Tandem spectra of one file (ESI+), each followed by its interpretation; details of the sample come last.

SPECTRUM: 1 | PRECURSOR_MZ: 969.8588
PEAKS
59.0643:0.02
618.5228:0.01
670.5779:0.01
681.5712:0.01
682.5847:0.01
884.7706:0.40 C56H102NO6+ loss of C5H11N
909.7853:0.03 C59H105O6+ loss of C2H8N2
911.7920:0.01
925.7734:0.01
952.8397:0.03
969.8585:1.00 precursor
$$$$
Ion formula probably C61H113N2O6+. Another ion of the same compound would help confirm this. Confidence 0.61. RT 644 s.

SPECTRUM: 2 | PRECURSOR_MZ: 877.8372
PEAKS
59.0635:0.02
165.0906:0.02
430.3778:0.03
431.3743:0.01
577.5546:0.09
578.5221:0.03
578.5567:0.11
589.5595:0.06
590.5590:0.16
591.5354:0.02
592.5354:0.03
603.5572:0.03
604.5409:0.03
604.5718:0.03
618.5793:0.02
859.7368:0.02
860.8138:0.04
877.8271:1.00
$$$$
Ion formula probably C55H109N2O5+. Another ion of the same compound would help confirm this. RT 656 s.

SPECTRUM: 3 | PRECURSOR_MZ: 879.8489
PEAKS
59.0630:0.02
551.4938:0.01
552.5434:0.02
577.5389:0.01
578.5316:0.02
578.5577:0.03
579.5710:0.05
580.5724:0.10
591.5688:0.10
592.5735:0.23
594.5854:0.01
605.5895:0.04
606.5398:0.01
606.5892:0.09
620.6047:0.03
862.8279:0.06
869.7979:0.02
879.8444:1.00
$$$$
The ion is C55H111N2O5+. Another ion of the same compound would help confirm this. RT 668 s.

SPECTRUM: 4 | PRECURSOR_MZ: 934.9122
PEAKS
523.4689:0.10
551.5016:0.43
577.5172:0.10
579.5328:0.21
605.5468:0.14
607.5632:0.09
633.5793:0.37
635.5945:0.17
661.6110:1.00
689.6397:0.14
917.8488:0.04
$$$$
Ion formula probably C60H120NO5+. RT 669 s.

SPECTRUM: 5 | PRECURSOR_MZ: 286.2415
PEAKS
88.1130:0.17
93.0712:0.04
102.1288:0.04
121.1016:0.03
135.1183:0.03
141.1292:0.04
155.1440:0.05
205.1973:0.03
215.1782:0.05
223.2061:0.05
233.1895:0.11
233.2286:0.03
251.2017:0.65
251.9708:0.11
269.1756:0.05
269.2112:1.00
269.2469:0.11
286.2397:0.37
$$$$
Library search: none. Formula: undetermined. RT 678 s.

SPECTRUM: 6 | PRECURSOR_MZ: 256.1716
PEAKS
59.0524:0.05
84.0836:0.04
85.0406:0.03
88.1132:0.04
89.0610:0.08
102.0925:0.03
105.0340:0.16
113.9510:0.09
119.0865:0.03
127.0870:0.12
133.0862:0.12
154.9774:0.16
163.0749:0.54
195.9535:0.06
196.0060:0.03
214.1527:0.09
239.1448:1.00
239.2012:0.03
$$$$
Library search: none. Formula: undetermined. Mass differences fit NH3 to 239.1448. RT 694 s.

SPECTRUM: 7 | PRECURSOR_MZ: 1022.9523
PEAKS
611.5466:0.01
625.5165:0.01 C41H69O4+
647.6354:0.08 C43H83O3+
651.5323:0.01
653.5490:0.04 C43H73O4+
655.5568:0.01
671.6305:0.02 C45H83O3+
673.6497:0.12 C45H85O3+
675.6649:0.10 C45H87O3+
699.6637:0.02 C47H87O3+
701.6844:0.02
721.6514:0.03 C49H85O3+
723.6633:0.06 C49H87O3+
725.6843:0.02 C49H89O3+
749.6802:0.10 C51H89O3+
751.7092:0.01
1005.9201:0.23 C67H121O5+ loss of NH3
1022.9397:1.00 precursor
$$$$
Likely formula C67H120O5 ([M+NH4]+, ion C67H124NO5+). Class: Glycerolipids. Confidence 0.89. RT 696 s.

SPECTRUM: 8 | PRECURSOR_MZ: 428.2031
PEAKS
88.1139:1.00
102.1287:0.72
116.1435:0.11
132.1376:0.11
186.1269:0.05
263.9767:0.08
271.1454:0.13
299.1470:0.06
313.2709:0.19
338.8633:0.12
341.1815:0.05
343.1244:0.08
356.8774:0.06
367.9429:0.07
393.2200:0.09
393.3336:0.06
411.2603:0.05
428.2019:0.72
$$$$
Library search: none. Formula: undetermined. By mass alone: 132.1376 C7H18NO+, 116.1435 C7H18N+, 102.1287 C6H16N+. RT 700 s.

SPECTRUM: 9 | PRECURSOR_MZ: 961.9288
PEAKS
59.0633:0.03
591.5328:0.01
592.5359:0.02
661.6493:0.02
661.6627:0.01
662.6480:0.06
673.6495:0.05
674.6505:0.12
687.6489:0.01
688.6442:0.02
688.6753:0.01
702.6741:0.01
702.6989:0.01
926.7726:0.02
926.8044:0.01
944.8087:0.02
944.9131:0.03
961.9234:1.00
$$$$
The ion is C61H121N2O5+. Another ion of the same compound would help confirm this. RT 702 s.

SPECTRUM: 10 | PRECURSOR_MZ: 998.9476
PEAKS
601.5214:0.02 C39H69O4+
603.5345:0.02 C39H71O4+
613.5550:0.01 C41H73O3+
621.6212:0.02
627.5352:0.04
629.5468:0.02 C41H73O4+
631.5665:0.01 C41H75O4+
647.6338:0.07 C43H83O3+
649.6489:0.09 C43H85O3+
673.6492:0.02 C45H85O3+
675.6658:0.17 C45H87O3+
697.6497:0.02 C47H85O3+
699.6651:0.11 C47H87O3+
701.6793:0.03 C47H89O3+
725.6807:0.20 C49H89O3+
727.6981:0.03 C49H91O3+
981.9205:0.20 C65H121O5+ loss of NH3
998.9423:1.00 precursor
$$$$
Ion formula probably C65H124NO5+. RT 709 s.

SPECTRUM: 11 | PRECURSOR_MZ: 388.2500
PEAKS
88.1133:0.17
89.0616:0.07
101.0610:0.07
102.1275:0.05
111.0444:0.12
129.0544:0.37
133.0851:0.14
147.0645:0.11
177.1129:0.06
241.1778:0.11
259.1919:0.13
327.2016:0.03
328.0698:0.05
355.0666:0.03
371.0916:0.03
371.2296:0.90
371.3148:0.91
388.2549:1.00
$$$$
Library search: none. Formula: undetermined. By mass alone: 111.0444 C6H7O2+, 102.1275 C6H16N+. RT 716 s.

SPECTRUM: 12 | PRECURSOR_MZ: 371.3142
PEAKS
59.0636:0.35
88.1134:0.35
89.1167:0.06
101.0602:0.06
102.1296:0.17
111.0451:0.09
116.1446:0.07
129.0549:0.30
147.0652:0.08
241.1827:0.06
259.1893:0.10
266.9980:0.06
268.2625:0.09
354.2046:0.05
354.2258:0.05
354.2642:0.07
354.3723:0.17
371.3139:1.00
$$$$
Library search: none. Formula: undetermined. By mass alone: 129.0549 C6H9O3+, 101.0602 C5H9O2+. RT 737 s.

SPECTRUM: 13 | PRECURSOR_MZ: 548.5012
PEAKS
88.1138:0.02
107.0504:0.13
149.0600:0.31 C9H9O2+
163.1114:0.06 C11H15O+
167.0699:0.17 C9H11O3+
205.1217:0.03
219.1748:0.03
419.3520:0.79 C27H47O3+
475.4146:0.90 C31H55O3+ loss of C4H11N
531.4087:0.07
531.4761:0.15 C35H63O3+ loss of NH3
548.5038:1.00 precursor
$$$$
Likely Irganox 1076, CCCCCCCCCCCCCCCCCCOC(=O)CCc1cc(C(C)(C)C)c(O)c(C(C)(C)C)c1 or a close isomer (C35H62O3, [M+NH4]+). Class: Fatty Acyls. Confidence 0.87. RT 782 s.
Candidates for C35H62O3 [M+NH4]+, with the chance of each: Irganox 1076, CCCCCCCCCCCCCCCCCCOC(=O)CCc1cc(C(C)(C)C)c(O)c(C(C)(C)C)c1 39%; octadecyl 3-(2,3-ditert-butyl-4-hydroxyphenyl)propanoate, CCCCCCCCCCCCCCCCCCOC(=O)CCc1ccc(O)c(C(C)(C)C)c1C(C)(C)C 3%; other 58%

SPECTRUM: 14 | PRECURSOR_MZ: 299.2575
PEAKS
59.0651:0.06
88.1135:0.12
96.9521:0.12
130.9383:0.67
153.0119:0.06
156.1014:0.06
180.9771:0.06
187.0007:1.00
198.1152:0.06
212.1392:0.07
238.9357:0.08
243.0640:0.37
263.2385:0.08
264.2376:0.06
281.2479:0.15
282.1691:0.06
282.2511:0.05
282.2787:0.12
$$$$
Ion formula probably C18H35O3+. The call may need more than this one scan. Much of the strong signal is not assigned to this ion. RT 796 s.

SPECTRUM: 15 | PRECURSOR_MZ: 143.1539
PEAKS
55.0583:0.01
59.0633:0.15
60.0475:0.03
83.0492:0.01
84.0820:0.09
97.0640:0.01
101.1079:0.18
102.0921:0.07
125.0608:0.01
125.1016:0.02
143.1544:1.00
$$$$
Ion formula probably C8H19N2+. The call may need more than this one scan. RT 804 s.

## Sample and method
Source: Homo sapiens
Run details: material: cultured cells; genotype: ACADM knockdown (shACADM6); strain: GSC 8-11
Data set: Metabolomics Workbench ST000819 - GNPS - Looking for changes in lipid levels with knock out of ACADM (shACADM) (part II)
Tags: Metabolomics Workbench, ST000819, MS analysis
